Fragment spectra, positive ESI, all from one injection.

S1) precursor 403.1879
319.0886	3
334.1183	34
335.1242	73	C19H20NaO4+ (loss of C5H8)
336.1274	11
403.1875	100	C24H28NaO4+ precursor
Ion C24H28NaO4+, likely [M+Na]+ of C24H28O4; structure open. Class: Coumarins and derivatives. Another ion of the same compound would help confirm this. (p = 0.81). It comes off at 9.4 min.

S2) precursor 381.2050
138.1361	5
175.0395	7	C10H7O3+
213.0580	6
215.0369	14
215.0664	5
216.0878	5
229.0841	6	C14H13O3+
242.0590	7
243.0984	6
257.0800	31	C15H13O4+
260.1058	5
270.1236	6
271.0956	19	C16H15O4+
272.0973	5
273.1023	6
288.8320	5
313.1417	100	C19H21O4+ (loss of C5H8)
314.1478	14
315.2314	5
333.2381	11
334.2444	6
379.2818	13
Tentative composition C24H29O4+. A better scan would help confirm this. (p = 0.78). It comes off at 9.6 min.

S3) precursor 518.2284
136.0422	2
159.1160	2	C12H15+
250.1600	4	C18H20N+
260.1010	3
285.1162	2
332.1722	3
335.0292	3
335.1252	41
336.1294	13
353.2034	3
357.8769	3
359.1109	2
360.7843	2
405.2250	2
417.2192	2
424.7770	2
475.1720	3
478.3355	2
479.3541	9
515.3604	5
515.8033	3
518.2288	100	C32H33NNaO4+ precursor
Tentative composition C32H33NNaO4+. Another ion of the same compound would help confirm this. (p = 0.75). It comes off at 9.5 min.

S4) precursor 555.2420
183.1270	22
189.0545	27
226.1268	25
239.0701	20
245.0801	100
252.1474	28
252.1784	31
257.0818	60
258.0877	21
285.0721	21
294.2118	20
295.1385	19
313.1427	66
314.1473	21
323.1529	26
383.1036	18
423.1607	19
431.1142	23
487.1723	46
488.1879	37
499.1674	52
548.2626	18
Tentative composition C34H35O7+. A better scan would help confirm this. It comes off at 9.6 min.

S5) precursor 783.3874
177.0600	5
203.0380	4
209.1201	5
257.0790	5
266.1531	4
334.1191	23
335.1274	45	C21H19O4+
336.1256	7
336.1587	4
403.1229	7
403.1880	100
404.1906	43
404.4533	4
405.1883	5
422.1995	4
485.5398	4
486.7478	5
601.2371	4
730.7864	5
746.8431	4
781.3093	5
783.3881	10	C48H56NaO8+ precursor
Tentative composition C48H56NaO8+. (p = 0.86). It comes off at 9.5 min.

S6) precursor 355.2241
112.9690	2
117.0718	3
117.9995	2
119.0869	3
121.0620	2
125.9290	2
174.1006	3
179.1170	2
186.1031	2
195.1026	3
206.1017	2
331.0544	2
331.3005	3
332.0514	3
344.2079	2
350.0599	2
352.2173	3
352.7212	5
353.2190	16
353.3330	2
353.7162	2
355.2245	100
Ion formula C21H32NaO3+; adduct and structure open. Another ion of the same compound would help confirm this. It comes off at 9.1 min.

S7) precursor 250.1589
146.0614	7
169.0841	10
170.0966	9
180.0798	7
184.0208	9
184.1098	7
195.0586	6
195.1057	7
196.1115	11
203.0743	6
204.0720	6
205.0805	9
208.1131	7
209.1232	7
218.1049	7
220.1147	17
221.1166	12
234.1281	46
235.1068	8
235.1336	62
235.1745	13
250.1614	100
Tentative formulas, best first: C18H20N+, score 0.84. Top candidate: [M+H]+ of C18H19N. Assuming C18H20N+: fragments: 234.1281 C17H16N+, 208.1131 C15H14N+, 196.1115 C14H14N+, 180.0798 C13H10N+, 170.0966 C12H12N+. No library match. It comes off at 9.7 min.

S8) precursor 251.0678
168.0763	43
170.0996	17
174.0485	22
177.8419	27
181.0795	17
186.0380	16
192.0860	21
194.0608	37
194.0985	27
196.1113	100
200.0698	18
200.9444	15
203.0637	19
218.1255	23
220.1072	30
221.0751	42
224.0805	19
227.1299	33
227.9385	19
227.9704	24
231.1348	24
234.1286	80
Ion formula C14H12NaO3+; adduct and structure open. Another ion of the same compound would help confirm this. Much of the strong signal is not assigned to this ion. It comes off at 9.5 min.

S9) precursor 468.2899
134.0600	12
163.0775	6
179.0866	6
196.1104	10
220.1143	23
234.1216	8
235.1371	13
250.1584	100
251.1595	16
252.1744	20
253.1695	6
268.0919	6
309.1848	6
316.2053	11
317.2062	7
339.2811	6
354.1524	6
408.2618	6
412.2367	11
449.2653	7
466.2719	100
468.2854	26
Tentative formulas, best first: C24H42N3O4S+, score 0.12. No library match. It comes off at 9.2 min.

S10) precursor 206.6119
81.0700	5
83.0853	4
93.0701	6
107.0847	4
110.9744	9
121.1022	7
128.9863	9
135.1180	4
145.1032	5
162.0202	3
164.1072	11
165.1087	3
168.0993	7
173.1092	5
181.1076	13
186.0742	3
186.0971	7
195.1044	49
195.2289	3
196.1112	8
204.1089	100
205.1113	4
Formula: undetermined. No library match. It comes off at 9.2 min.

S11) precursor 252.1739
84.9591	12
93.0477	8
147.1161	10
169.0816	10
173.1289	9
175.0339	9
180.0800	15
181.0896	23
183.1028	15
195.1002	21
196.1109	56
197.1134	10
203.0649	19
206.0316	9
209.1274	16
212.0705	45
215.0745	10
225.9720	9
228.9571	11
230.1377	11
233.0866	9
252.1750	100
Ion C18H22N+, likely [M+H]+ of C18H21N; structure open. It comes off at 9.5 min.

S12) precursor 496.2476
183.1000	4
184.1126	20	C13H14N+
185.1136	4
203.0347	6	C11H7O4+
215.0383	4
229.0483	4	C13H9O4+
245.0802	4
257.0805	19	C15H13O4+
258.0836	3
259.0963	5	C15H15O4+
271.0994	12
313.1433	100	C19H21O4+
314.1476	15
315.1502	3
440.1839	15	C28H26NO4+ (loss of C4H8)
496.2480	35	C32H34NO4+ precursor
Tentative composition C32H34NO4+. (p = 0.77). It comes off at 9.5 min.

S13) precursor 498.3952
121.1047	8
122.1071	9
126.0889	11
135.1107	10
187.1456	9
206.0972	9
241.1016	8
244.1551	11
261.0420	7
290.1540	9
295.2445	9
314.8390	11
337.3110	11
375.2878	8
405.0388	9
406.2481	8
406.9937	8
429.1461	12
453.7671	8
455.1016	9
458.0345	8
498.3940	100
Tentative composition C32H52NO3+. A better scan would help confirm this. It comes off at 9.5 min.

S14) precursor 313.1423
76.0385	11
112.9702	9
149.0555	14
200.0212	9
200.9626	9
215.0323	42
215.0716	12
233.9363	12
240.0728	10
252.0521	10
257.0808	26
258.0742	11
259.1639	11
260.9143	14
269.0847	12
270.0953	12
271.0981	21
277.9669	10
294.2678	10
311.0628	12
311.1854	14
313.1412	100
Tentative composition C19H21O4+. It comes off at 9.2 min.

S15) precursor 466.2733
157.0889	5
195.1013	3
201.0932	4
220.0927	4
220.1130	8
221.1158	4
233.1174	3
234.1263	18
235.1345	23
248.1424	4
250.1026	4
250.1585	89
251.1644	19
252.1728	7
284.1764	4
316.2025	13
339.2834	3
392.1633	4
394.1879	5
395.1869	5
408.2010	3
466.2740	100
Tentative formulas, best first: C24H40N3O4S+, score 0.10. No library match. It comes off at 9.2 min.

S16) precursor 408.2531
105.0321	2
121.0290	30	C7H5O2+
152.0670	3
164.0742	3
173.0955	8	C12H13O+
187.0755	69	C12H11O2+
188.0787	7
228.1001	3	C14H14NO2+
230.1217	4
246.1113	24	C14H16NO3+
249.8418	2
349.1354	3
378.1853	2
385.9495	2
389.8483	2
408.2531	100	C26H34NO3+ precursor
Tentative composition C26H34NO3+. A better scan would help confirm this. (p = 0.80). It comes off at 9.2 min.

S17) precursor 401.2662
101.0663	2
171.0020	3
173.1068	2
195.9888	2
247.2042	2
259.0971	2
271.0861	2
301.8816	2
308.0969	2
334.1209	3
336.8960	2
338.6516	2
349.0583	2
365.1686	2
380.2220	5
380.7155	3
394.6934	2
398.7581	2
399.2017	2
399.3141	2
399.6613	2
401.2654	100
Tentative composition C23H38NaO4+. Another ion of the same compound would help confirm this. It comes off at 9.5 min.

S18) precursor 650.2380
201.0519	2
242.0457	3	C13H8NO4+
254.0462	2	C14H8NO4+
255.0635	6	C15H11O4+
257.0797	3	C15H13O4+
267.0536	4
272.0552	2	C14H10NO5+
284.0522	4
298.0705	3	C16H12NO5+
310.0694	5	C17H12NO5+
310.1080	19	C18H16NO4+
311.1130	5
313.1425	3	C19H21O4+
322.1115	2	C12H20NO9+
325.1305	2
334.1165	2
338.1036	42	C19H16NO5+
339.1043	10
339.1469	2
340.1167	24	C19H18NO5+
504.4481	2
650.2396	100	C38H36NO9+ precursor
Ion C38H36NO9+, likely [M+H]+ of C38H35NO9; structure open. (p = 0.74). It comes off at 9.5 min.

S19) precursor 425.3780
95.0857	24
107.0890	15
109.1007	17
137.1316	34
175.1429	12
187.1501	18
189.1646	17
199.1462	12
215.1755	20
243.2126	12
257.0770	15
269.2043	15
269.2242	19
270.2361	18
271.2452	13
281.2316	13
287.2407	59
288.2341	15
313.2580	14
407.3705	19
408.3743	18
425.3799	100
Tentative composition C30H49O+. It comes off at 9.7 min.

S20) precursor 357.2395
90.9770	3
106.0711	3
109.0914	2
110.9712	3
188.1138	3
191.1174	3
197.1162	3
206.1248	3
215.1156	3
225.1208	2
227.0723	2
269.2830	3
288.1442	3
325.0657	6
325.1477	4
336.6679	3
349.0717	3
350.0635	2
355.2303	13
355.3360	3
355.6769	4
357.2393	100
Ion formula C21H34NaO3+; adduct and structure open. Another ion of the same compound would help confirm this. It comes off at 9.7 min.

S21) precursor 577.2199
95.0486	2	C6H7O+
107.0890	1
144.1705	2
227.1075	1	C15H15O2+
259.0505	2
265.0846	25
266.0393	1
266.0944	5
325.1468	1
335.1264	19
336.1279	5
337.1302	1
381.1840	2
427.6550	2
453.1638	2	C27H26NaO5+
481.4261	1
511.2482	2
516.1379	1
521.1479	1
574.2043	3
574.7168	3
577.2198	100	C34H34NaO7+ precursor
Ion C34H34NaO7+, likely [M+Na]+ of C34H34O7; structure open. A better scan would help confirm this. (p = 0.92). It comes off at 9.6 min.
Structure candidates for C34H34O7 [M+Na]+, most likely first: 0.11 C=CC(C)(C)c1c2c3c(c4ccc(=O)oc14)OC(C)(C=Cc1c(OC)ccc4ccc(=O)oc14)CC3CC(C)(C)O2; 0.06 C=CC(C)(C)c1c2c3c(c4ccc(=O)oc14)OC(C)(C=Cc1cc4ccc(=O)oc4cc1OC)CC3CC(C)(C)O2 (in silico); 0.83 not listed

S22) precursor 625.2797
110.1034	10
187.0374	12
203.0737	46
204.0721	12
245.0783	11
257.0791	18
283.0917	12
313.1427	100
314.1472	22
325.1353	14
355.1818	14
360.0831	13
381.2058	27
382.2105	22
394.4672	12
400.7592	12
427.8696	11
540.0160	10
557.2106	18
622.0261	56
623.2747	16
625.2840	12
Ion formula C38H41O8+; adduct and structure open. A better scan would help confirm this. Much of the strong signal is not assigned to this ion. It comes off at 9.6 min.

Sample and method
Source: Citrus sinensis
Acquired on: maXis 4G
Preparation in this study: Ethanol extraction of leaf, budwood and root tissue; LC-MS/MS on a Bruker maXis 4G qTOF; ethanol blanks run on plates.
This injection: extract: ethanol; disease rating: 5; genotype: rootstock Swingle; strain: Valencia scion; material: Roots; health: Sick; setting: orchard grove
Dataset: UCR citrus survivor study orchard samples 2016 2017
